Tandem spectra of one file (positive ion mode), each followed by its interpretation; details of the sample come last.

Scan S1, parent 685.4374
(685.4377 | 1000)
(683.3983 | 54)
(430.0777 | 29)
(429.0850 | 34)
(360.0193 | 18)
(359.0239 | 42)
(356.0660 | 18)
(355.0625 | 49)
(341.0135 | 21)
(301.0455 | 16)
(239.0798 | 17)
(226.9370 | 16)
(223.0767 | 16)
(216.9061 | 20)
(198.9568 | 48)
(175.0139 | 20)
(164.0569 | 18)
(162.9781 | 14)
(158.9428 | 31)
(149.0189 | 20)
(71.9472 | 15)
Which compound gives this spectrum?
Ion formula probably C42H63NaO4P+. This ion alone may not settle the call. RT = 8.8 min

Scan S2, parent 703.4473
(703.4429 | 90) [C42H65NaO5P+ (precursor)]
(701.4191 | 146)
(663.4565 | 428)
(608.3929 | 72)
(607.3900 | 859)
(552.3232 | 127)
(551.3265 | 1000)
(496.2691 | 106)
(495.2643 | 796)
(440.1986 | 61)
(439.1969 | 143)
(437.1858 | 53) [C24H31NaO4P+]
(226.9352 | 158)
(194.9827 | 272) [C6H5NaO4P+]
(158.9385 | 71)
(146.9827 | 67) [C2H5NaO4P+]
What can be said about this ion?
Ion formula probably C42H65NaO5P+. Confidence 0.87. RT = 8.5 min

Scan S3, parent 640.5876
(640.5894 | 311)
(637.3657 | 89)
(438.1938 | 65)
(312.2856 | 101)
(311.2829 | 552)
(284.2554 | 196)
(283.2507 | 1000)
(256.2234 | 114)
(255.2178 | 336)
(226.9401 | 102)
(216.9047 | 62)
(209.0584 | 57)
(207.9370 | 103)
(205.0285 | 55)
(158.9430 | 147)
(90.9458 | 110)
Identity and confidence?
Ion formula probably C39H78NO5+. Confidence 0.69. RT = 9.0 min

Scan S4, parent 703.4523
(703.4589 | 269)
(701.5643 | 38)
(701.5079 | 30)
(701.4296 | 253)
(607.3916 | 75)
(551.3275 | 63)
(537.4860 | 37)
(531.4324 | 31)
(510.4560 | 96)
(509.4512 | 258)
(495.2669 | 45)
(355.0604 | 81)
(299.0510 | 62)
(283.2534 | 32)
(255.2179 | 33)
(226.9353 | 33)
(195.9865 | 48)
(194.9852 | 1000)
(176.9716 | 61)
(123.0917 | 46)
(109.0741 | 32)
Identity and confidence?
Ion formula probably C35H69NaO10P+. This ion alone may not settle the call. RT = 7.4 min

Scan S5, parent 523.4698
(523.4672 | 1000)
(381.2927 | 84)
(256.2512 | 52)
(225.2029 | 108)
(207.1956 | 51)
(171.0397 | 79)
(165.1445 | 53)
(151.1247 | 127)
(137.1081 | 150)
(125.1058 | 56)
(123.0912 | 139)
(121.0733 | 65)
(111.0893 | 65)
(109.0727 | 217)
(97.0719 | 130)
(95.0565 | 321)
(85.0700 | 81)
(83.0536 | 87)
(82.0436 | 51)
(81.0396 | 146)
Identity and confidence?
Low-mass fragments fit 171.0397 C6H7N2O4+, 123.0912 C7H11N2+. RT = 6.4 min

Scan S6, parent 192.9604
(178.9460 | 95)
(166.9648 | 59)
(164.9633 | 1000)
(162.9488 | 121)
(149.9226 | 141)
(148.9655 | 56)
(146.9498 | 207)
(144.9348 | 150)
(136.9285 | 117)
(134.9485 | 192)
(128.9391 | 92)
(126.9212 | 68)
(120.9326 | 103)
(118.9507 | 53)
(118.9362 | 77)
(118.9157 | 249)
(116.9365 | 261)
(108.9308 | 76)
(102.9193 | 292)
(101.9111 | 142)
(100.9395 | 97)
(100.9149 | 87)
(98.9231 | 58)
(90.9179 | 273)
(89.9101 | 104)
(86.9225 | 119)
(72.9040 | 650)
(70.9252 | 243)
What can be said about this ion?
Reads as inorganic or metal-containing ion. Confidence 0.80. RT = 9.5 min

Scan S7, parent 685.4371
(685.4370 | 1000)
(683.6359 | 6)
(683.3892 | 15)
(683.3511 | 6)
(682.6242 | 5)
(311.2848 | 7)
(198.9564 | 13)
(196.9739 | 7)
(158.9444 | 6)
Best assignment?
Composition C42H63NaO4P+; not identified further. This ion alone may not settle the call. RT = 8.2 min

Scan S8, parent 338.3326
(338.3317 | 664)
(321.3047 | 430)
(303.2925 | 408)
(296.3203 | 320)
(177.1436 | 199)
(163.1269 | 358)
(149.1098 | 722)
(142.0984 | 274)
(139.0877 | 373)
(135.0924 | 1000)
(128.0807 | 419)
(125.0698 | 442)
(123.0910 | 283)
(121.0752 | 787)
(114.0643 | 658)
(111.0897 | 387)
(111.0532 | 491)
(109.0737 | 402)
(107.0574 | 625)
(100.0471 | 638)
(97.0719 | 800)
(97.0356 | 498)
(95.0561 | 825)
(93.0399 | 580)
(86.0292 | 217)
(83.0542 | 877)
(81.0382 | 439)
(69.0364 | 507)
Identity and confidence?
Neutral losses: NH3 to 321.3047, C2H2O to 296.3203. RT = 6.8 min

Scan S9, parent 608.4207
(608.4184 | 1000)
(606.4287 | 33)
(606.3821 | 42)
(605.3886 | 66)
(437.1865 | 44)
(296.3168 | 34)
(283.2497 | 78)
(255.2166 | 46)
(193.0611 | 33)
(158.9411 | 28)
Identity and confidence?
Ion formula probably C31H64NO6P2+. A better scan would help confirm this. RT = 7.9 min

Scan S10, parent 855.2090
(855.2083 | 1000) [C42H40NaO18+ (precursor)]
(685.3928 | 31)
(683.3803 | 52)
(446.1133 | 34) [C27H19NaO5+•]
(431.0786 | 45) [C15H20NaO13+]
(430.0820 | 41) [C26H15NaO5+•]
(429.0834 | 61)
(373.0944 | 79) [C10H22NaO13+]
(372.0948 | 54)
(371.0952 | 85) [C14H20NaO10+]
(361.0190 | 114) [C16H9O10+]
(360.0210 | 114)
(359.0191 | 87)
(358.0587 | 44)
(357.0620 | 161)
(356.0590 | 197)
(355.0607 | 266)
(301.0518 | 82)
(300.0516 | 67)
(299.0500 | 130)
(286.9971 | 34)
(285.9995 | 33)
(284.9973 | 71)
(281.0365 | 32)
(225.0303 | 35)
(223.0479 | 138)
(149.0232 | 33) [C8H5O3+]
(73.0131 | 39)
Best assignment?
Ion formula probably C42H40NaO18+. A better scan would help confirm this. Confidence 0.61. RT = 7.6 min

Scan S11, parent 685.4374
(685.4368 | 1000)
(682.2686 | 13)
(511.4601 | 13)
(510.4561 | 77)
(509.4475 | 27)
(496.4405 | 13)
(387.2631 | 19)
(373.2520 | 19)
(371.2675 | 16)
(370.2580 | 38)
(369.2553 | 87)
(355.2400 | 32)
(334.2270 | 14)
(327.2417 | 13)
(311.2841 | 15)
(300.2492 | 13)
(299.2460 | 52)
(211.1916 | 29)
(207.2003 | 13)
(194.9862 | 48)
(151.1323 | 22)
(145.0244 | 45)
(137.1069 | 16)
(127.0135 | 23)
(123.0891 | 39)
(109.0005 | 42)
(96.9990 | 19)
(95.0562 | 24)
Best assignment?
Ion formula probably C37H67O7P2+. A better scan would help confirm this. RT = 7.1 min

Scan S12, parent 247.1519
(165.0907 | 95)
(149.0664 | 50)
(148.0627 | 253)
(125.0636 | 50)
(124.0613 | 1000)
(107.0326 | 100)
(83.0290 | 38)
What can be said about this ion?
No annotation. RT = 8.5 min

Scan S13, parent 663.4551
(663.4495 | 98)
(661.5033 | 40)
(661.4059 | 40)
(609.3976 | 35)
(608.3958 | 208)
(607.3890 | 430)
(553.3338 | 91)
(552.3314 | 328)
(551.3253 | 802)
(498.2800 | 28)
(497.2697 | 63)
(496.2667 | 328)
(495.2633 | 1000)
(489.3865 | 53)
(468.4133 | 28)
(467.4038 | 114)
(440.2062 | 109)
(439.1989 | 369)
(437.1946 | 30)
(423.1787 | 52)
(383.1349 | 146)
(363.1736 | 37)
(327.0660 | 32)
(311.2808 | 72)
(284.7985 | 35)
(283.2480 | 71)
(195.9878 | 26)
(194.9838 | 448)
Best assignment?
[M+H]+ of C42H63O4P: Tris(2,4-di-tert-butylphenyl)phosphate, CC(C)(C)c1ccc(OP(=O)(Oc2ccc(C(C)(C)C)cc2C(C)(C)C)Oc2ccc(C(C)(C)C)cc2C(C)(C)C)c(C(C)(C)C)c1. RT = 7.4 min

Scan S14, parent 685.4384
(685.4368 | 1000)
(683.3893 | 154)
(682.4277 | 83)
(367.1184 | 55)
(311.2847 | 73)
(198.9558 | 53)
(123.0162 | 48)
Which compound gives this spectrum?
Composition C42H63NaO4P+; not identified further. This ion alone may not settle the call. RT = 7.9 min

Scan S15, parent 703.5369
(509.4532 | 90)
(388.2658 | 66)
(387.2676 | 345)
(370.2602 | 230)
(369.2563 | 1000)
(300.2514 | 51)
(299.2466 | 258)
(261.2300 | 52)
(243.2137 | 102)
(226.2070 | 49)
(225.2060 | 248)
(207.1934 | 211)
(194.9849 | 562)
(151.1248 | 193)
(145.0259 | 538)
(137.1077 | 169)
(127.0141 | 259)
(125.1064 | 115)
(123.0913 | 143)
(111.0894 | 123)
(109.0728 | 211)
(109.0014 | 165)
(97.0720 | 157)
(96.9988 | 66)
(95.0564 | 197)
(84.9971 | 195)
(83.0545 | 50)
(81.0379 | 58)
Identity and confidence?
Low-mass fragments fit 137.1077 C8H13N2+, 123.0913 C7H11N2+. RT = 7.1 min

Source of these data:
Organism or sample type: Micrococcus sp.
Instrument: impact HD
Medium: TSB
Extract: SPE HLB, 100% MeOH elution
Setting: human skin isolate
Material: culture extract of skin isolate
Project: Human Skin Microbiome Isolates
